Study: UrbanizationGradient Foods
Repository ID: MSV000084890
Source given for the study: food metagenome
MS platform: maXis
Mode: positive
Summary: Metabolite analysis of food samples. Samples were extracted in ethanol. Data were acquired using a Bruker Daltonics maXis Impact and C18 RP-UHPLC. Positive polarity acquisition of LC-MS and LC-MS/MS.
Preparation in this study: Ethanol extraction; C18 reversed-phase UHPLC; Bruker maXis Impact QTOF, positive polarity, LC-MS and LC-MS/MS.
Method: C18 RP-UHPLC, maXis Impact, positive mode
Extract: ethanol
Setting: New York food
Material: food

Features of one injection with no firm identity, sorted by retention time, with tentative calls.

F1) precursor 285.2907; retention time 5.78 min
**40-100%** 240.2329 [C15H30NO+ loss of C2H7N]
**10-40%** 241.2375 285.2917 [C17H37N2O+ precursor]
**0-10%** 201.0572 183.1770
Interpretation: Tentatively N-[3-(Dimethylamino)propyl]dodecanamide, CCCCCCCCCCCC(=O)NCCCN(C)C or a related isomer (C17H36N2O, [M+H]+). Confidence 0.53.
Structure candidates for C17H36N2O [M+H]+, most likely first: N-[3-(Dimethylamino)propyl]dodecanamide, CCCCCCCCCCCC(=O)NCCCN(C)C, p=46%; N-[2-(dimethylamino)ethyl]tridecanamide, CCCCCCCCCCCCC(=O)NCCN(C)C, p=11%; N-[3-(ethylamino)propyl]dodecanamide, CCCCCCCCCCCC(=O)NCCCNCC, p=9%; none of these, p=34%

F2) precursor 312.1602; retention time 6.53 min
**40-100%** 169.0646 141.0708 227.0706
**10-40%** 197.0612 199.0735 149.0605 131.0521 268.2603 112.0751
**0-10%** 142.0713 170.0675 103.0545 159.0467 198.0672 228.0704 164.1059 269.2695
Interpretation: By mass alone: 141.0708 C11H9+, 103.0545 C8H7+.

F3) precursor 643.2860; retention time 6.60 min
**40-100%** 643.2872 [C29H49NaO12P+ precursor] 283.0180
**10-40%** 463.2240 [C23H37NaO6P+] 361.2746 265.0085 481.2339 [C23H39NaO7P+] 401.2672 464.2229
**0-10%** 176.9917 385.2688 131.0845 357.0576 [C9H19NaO11P+] 203.0538 [C6H12NaO6+] 203.1788 120.9673 625.2724 358.0579 482.2397 266.0151
Interpretation: A weak lead: LPI 20:4, C29H49O12P, [M+Na]+. Confidence 0.56.
